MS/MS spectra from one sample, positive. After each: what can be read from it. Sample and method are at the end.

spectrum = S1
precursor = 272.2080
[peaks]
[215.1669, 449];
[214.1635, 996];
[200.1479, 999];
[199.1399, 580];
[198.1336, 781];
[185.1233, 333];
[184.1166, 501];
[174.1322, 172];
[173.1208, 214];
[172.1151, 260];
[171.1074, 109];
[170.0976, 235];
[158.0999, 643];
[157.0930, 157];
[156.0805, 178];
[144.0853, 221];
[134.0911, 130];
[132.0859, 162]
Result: No formula scored well. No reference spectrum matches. Eluted at 4.9 min.

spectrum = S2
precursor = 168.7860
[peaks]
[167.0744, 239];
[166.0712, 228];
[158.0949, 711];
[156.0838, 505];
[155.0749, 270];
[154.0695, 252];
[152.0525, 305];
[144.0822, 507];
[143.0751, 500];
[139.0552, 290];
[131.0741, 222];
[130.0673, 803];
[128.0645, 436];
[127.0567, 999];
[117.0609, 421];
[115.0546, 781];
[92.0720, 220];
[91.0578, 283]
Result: No formula scored well. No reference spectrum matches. Eluted at 9.3 min.

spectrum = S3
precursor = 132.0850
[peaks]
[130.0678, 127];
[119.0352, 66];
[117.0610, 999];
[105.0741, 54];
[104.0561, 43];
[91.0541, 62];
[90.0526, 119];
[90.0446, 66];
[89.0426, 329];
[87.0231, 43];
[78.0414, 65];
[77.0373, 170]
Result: Candidate ion formulas, none certain: C6H14NS+, score 0.35. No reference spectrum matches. Eluted at 7.0 min.

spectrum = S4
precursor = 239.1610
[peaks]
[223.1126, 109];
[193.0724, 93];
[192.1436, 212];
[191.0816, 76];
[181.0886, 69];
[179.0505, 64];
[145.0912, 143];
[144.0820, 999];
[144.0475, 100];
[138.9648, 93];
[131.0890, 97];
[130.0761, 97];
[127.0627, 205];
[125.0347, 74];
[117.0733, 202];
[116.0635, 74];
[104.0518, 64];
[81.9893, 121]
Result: No formula scored well. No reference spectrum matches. Eluted at 4.4 min.

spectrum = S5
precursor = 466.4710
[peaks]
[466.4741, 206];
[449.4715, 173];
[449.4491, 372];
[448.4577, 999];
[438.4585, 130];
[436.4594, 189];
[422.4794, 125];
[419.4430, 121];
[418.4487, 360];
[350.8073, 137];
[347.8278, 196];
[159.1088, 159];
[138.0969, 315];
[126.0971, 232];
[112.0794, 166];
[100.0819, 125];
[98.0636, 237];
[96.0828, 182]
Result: Losses from the precursor: CH2O to 436.4594, CO2 to 422.4794. No formula scored well. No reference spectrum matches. Eluted at 6.1 min.

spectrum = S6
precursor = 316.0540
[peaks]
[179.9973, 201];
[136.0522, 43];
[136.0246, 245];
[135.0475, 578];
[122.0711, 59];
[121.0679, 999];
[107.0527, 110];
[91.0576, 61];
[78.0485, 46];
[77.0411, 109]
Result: Candidate ion formulas, none certain: C12H15ClN3O3S+, score 0.09. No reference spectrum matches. Eluted at 5.0 min.

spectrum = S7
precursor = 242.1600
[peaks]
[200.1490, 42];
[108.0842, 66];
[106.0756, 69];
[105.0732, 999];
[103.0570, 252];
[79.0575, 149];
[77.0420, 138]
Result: Candidate ion formulas, none certain: C13H24NOS+, score 0.11. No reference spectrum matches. Eluted at 5.2 min.

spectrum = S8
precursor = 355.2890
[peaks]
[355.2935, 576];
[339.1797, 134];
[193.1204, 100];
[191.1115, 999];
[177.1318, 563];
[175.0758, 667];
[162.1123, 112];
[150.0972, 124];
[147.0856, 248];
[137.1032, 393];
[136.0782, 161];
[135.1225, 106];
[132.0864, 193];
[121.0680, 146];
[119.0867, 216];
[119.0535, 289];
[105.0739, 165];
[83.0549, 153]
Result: By mass alone: 119.0867 C9H11+. No formula scored well. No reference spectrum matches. Eluted at 7.5 min.

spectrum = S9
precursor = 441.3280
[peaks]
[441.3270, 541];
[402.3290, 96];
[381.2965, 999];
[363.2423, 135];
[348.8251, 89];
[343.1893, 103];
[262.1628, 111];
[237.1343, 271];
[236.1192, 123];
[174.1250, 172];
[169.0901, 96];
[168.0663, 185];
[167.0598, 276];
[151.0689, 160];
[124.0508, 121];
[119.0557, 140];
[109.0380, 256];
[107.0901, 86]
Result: By mass alone: 174.1250 C7H16N3O2+, 124.0508 C5H6N3O+. No formula scored well. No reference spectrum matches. Eluted at 6.6 min.

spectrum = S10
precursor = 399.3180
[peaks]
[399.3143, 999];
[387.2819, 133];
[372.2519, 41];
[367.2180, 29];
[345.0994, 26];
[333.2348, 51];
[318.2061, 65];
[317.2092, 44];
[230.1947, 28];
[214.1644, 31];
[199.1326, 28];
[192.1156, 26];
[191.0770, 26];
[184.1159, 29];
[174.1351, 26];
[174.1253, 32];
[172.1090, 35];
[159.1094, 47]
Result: By mass alone: 172.1090 C7H14N3O2+. No formula scored well. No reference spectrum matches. Eluted at 7.5 min.

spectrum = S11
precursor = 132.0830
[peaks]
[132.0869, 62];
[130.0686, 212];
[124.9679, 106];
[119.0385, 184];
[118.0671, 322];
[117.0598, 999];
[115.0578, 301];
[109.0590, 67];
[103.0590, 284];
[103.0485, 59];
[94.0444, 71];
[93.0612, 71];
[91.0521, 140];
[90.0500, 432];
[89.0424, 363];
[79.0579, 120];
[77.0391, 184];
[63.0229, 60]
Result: By mass alone: 77.0391 C6H5+. No formula scored well. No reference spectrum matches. Eluted at 7.3 min.

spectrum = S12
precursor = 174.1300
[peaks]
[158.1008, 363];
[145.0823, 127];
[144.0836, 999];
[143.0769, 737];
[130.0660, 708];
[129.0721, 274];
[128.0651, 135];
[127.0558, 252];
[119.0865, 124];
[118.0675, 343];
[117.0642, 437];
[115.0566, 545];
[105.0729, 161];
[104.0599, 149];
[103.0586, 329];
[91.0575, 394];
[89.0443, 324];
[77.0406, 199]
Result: Losses from the precursor: C2H7N to 129.0721, C4H8 to 118.0675, C3H9N to 115.0566. By mass alone: 130.0660 C9H8N+, 119.0865 C9H11+. Possible markers: 130.0660 (indole methylene). No formula scored well. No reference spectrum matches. Eluted at 8.6 min.

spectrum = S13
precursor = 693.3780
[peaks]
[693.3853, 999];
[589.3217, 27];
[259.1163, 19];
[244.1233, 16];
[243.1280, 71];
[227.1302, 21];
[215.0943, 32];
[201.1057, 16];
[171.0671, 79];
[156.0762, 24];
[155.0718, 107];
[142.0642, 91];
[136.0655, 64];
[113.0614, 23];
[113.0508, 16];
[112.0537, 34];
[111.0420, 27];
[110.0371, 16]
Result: By mass alone: 155.0718 C8H11O3+. No formula scored well. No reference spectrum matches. Eluted at 8.3 min.

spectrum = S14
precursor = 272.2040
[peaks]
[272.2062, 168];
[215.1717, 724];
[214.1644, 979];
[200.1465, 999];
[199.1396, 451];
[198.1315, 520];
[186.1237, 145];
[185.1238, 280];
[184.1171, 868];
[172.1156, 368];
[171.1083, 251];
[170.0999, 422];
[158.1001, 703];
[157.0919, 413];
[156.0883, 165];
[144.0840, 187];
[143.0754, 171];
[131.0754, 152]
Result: No formula scored well. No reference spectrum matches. Eluted at 4.9 min.

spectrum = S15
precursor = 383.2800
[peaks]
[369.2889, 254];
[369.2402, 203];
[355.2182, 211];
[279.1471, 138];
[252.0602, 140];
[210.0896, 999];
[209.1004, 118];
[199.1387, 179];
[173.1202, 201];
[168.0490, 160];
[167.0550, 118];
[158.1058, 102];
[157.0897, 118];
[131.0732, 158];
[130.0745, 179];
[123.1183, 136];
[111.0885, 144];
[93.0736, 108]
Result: By mass alone: 123.1183 C9H15+. No formula scored well. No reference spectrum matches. Eluted at 10.0 min.

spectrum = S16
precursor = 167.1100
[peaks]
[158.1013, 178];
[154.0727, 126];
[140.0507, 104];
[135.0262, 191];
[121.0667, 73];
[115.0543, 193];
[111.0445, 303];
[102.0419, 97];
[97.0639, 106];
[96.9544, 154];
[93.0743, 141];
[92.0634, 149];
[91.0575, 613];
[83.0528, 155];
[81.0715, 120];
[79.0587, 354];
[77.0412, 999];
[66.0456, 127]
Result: No formula scored well. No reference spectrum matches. Eluted at 6.8 min.

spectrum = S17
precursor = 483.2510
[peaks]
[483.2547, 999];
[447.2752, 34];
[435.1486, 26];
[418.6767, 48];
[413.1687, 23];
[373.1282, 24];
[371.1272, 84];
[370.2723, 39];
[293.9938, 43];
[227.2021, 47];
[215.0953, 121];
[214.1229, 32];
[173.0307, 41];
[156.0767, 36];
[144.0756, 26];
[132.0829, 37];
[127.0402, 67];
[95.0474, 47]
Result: Losses from the precursor: HCl to 447.2752. By mass alone: 127.0402 C6H7O3+. No formula scored well. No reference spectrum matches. Eluted at 6.4 min.

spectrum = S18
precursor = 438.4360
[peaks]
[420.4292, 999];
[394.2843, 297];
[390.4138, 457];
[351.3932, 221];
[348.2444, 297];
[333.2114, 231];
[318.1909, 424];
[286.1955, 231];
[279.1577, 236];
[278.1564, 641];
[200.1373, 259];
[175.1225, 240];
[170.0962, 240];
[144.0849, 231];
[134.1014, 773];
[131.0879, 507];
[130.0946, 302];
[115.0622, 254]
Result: No formula scored well. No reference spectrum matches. Eluted at 4.9 min.

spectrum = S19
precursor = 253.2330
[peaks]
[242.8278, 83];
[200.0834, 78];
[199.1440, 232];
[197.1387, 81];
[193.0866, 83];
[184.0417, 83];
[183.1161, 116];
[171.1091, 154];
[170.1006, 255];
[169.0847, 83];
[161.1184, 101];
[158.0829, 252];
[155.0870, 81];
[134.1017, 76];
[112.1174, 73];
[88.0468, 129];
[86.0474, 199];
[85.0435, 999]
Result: No formula scored well. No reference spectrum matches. Eluted at 6.8 min.

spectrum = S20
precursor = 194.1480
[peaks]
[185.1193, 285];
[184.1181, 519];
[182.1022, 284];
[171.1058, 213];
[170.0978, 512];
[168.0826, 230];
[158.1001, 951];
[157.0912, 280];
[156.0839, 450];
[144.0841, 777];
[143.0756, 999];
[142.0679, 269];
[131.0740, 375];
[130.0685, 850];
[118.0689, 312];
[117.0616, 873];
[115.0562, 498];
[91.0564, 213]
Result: No formula scored well. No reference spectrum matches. Eluted at 9.3 min.

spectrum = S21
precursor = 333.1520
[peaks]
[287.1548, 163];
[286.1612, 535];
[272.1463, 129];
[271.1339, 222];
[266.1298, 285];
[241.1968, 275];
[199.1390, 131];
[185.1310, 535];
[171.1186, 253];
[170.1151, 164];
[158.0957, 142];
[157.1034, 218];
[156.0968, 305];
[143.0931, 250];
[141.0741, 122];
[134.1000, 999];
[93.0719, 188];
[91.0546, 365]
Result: By mass alone: 171.1186 C13H15+, 143.0931 C5H11N4O+, 91.0546 C7H7+. Possible markers: 91.0546 (benzyl or tropylium). No formula scored well. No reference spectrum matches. Eluted at 8.4 min.

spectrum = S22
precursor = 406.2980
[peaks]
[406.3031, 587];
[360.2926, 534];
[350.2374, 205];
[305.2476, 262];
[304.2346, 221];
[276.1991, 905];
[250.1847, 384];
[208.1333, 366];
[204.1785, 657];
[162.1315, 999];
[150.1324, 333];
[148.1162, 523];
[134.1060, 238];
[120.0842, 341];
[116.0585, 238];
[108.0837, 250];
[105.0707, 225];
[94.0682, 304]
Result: Losses from the precursor: CH2O2 to 360.2926. By mass alone: 105.0707 C8H9+. No formula scored well. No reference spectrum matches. Eluted at 8.4 min.

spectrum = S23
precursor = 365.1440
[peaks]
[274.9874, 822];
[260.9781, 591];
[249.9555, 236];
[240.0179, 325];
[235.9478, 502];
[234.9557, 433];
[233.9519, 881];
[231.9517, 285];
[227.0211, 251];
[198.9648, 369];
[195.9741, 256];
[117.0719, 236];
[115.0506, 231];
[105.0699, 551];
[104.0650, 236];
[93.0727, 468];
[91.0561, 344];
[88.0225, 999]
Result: By mass alone: 115.0506 C4H7N2O2+, 105.0699 C8H9+. No formula scored well. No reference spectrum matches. Eluted at 5.9 min.

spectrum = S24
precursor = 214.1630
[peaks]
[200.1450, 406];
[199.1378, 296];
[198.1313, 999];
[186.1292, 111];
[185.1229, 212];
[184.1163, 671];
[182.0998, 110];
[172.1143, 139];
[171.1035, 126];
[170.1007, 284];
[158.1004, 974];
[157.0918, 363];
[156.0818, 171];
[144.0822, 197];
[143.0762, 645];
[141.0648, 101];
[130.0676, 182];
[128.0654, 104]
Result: Losses from the precursor: C4H8 to 158.1004. No formula scored well. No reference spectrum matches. Eluted at 8.6 min.

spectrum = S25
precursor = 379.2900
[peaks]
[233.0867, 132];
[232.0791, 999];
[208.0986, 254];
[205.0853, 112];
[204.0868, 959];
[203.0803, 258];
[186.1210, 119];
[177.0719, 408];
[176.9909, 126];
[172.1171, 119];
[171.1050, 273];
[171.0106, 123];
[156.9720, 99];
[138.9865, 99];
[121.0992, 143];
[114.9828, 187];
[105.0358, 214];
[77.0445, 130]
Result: No formula scored well. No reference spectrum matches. Eluted at 9.8 min.

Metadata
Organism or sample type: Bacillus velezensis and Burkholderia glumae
Acquired on: Xevo G2 Q-Tof
Preparation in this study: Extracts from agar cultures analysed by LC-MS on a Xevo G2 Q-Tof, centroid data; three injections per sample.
Sample metadata: treatment: co-culture with B. glumae; setting: co-culture zone, B. velezensis side
Dataset: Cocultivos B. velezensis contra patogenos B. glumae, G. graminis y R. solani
Keywords: coculture
